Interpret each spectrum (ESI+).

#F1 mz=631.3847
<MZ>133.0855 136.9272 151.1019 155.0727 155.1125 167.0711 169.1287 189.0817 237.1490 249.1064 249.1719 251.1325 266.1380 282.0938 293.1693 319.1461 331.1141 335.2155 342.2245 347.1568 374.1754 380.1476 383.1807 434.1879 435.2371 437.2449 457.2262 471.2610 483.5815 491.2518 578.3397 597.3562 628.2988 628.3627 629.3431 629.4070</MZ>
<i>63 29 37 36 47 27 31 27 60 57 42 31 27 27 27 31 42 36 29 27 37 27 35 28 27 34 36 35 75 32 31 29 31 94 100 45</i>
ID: Best ion formula, uncertain: C34H56NaO9+. This ion alone may not settle the call. tR 4.3 min.

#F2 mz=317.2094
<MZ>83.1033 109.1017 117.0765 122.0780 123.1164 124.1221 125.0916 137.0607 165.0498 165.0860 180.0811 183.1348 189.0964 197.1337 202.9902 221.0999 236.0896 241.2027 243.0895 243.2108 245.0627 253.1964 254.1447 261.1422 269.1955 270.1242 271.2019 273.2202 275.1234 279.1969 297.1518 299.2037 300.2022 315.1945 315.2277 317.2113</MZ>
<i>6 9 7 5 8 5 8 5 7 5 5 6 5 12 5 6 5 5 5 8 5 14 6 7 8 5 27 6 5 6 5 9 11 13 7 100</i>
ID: Composition C20H29O3+; not identified further. This scan alone may not settle the call. tR 4.3 min.

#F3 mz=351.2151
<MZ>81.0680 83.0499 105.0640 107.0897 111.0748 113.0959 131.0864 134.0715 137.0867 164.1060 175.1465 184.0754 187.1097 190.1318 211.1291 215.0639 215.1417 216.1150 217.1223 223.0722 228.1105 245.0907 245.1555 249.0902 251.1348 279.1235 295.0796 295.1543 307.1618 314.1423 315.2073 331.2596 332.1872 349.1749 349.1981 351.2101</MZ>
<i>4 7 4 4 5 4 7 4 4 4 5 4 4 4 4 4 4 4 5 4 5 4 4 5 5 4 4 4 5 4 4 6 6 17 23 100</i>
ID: Fragments with one fitting formula: 113.0959 C7H13O+. tR 4.3 min.

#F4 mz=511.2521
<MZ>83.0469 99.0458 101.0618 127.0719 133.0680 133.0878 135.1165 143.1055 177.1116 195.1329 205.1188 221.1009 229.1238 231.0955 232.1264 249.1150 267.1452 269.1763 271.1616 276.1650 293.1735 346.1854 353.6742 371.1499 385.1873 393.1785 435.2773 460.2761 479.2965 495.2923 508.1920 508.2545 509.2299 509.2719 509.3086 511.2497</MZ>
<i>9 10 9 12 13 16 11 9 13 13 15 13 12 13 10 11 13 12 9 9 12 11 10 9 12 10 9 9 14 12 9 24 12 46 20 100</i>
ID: Fragments with one fitting formula: 135.1165 C10H15+. tR 4.3 min.

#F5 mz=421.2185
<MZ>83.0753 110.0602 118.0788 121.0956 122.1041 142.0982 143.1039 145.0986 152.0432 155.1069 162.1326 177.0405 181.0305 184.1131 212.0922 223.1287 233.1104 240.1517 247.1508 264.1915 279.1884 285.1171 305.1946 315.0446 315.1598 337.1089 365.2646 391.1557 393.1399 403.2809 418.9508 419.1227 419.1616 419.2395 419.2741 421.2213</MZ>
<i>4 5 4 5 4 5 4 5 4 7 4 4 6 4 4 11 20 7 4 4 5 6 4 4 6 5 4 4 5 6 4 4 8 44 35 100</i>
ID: Best ion formula, uncertain: C21H34NaO7+. This scan alone may not settle the call. tR 4.4 min.

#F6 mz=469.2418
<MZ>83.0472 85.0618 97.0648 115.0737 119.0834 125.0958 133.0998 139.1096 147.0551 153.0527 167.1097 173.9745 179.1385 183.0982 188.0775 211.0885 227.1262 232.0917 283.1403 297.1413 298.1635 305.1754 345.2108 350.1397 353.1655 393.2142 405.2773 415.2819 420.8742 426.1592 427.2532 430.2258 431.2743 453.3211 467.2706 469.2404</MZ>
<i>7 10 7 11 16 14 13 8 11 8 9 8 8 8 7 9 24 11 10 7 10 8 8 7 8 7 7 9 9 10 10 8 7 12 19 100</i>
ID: Best ion formula, uncertain: C23H34N4NaO5+. This ion alone may not settle the call. tR 4.4 min.
Assigned peaks: 83.0472 = C3H8NaO+; 97.0648 = C6H9O+; 125.0958 = C8H13O+; 139.1096 = C7H16NaO+; 147.0551 = C8H7N2O+; 153.0527 = C6H10NaO3+; 179.1385 = C7H19N2O3+; 227.1262 = C11H16N4Na+; 232.0917 = C8H14N3O5+; 297.1413 = C12H22N2NaO5+; 298.1635 = C15H24NO5+; 305.1754 = C18H25O4+; 469.2404 = C23H34N4NaO5+ precursor

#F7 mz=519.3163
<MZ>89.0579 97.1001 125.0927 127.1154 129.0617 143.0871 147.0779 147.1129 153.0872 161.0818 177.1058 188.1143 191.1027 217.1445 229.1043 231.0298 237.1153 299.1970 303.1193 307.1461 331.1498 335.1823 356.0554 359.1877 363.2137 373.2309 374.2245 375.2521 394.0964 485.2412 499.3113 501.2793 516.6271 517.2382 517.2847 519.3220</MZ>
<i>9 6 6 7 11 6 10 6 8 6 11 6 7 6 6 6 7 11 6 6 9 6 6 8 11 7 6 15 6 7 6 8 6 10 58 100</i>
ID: Fragments with one fitting formula: 161.0818 C8H9N4+, 147.1129 C6H15N2O2+. tR 4.5 min.

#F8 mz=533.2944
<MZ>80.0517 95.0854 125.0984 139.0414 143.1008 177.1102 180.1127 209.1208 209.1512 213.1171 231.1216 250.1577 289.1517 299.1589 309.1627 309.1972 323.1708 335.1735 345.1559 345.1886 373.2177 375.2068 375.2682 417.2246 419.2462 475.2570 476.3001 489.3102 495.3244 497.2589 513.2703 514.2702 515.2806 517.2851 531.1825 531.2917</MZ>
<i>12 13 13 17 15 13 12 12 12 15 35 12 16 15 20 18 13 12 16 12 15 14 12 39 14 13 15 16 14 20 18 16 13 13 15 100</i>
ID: Fragments with one fitting formula: 95.0854 C7H11+. tR 4.4 min.

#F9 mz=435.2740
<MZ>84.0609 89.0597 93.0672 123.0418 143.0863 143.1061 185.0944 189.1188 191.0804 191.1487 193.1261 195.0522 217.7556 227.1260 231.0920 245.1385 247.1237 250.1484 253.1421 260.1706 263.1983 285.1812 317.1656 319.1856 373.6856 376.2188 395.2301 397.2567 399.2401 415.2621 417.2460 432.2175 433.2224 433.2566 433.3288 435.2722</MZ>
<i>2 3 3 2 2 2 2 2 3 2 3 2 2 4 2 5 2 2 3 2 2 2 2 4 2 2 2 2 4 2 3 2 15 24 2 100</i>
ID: Best ion formula, uncertain: C23H40NaO6+. This scan alone may not settle the call. tR 4.5 min.

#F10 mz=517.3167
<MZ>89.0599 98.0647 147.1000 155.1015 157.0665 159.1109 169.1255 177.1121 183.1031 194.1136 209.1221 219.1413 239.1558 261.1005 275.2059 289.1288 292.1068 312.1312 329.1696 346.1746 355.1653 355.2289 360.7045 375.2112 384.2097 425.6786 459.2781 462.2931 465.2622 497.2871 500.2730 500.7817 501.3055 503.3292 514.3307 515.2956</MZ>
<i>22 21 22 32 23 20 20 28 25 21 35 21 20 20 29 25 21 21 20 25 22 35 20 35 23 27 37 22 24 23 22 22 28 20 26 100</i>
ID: Fragments with one fitting formula: 89.0599 C4H9O2+. Possible markers: 89.0599 (polyethylene glycol unit). tR 4.4 min.

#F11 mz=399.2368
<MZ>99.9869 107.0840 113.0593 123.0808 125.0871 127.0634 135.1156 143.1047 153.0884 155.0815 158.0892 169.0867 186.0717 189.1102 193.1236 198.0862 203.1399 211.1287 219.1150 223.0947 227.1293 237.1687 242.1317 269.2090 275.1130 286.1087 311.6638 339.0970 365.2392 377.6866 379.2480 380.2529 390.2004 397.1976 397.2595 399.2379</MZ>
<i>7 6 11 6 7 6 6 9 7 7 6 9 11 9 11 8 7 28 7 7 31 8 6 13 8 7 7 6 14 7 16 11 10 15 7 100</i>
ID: Best ion formula, uncertain: C21H35O7+. This scan alone may not settle the call. tR 4.5 min.

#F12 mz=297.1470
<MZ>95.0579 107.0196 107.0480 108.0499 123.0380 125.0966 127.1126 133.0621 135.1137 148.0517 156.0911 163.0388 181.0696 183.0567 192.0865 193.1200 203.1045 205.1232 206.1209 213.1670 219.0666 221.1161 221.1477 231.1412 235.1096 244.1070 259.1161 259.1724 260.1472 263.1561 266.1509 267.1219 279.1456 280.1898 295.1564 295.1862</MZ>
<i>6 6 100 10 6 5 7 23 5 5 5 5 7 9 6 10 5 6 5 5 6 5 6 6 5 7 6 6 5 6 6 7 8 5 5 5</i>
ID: C19H21O3+; most likely C19H20O3 as [M+H]+. No structure assigned. This scan alone may not settle the call. tR 4.3 min.
Assigned peaks: 107.0480 = C7H7O+; 125.0966 = C8H13O+; 163.0388 = C9H7O3+; 221.1161 = C13H17O3+ (loss of C6H4)

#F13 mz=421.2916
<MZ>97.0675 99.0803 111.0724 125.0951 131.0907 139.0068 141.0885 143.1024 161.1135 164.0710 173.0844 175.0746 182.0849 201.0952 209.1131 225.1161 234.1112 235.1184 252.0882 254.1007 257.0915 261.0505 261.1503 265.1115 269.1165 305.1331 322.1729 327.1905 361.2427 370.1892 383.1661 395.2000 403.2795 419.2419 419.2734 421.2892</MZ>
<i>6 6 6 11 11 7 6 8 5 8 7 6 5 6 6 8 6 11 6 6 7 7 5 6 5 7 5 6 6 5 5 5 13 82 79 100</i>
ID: Neutral losses: H2O to 403.2795. Fragments with one fitting formula: 99.0803 C6H11O+. tR 4.4 min.

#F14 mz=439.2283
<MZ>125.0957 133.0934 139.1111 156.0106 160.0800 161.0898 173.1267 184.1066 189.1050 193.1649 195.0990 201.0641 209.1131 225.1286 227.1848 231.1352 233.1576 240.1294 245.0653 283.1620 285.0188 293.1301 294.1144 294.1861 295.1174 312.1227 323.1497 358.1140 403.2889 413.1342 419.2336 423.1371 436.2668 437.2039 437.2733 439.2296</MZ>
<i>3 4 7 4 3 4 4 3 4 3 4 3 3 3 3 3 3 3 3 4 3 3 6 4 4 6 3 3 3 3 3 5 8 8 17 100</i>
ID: Fragments with one fitting formula: 125.0957 C8H13O+. tR 4.5 min.

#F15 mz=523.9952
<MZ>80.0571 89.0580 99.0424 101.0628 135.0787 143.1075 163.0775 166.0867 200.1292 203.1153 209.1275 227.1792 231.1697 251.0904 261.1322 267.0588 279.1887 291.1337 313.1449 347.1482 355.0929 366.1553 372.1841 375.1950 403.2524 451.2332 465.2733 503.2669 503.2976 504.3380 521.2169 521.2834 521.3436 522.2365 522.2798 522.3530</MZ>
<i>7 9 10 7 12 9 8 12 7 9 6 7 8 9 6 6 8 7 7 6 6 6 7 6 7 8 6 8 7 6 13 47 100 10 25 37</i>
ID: Fragments with one fitting formula: 166.0867 C9H12NO2+. tR 4.4 min.
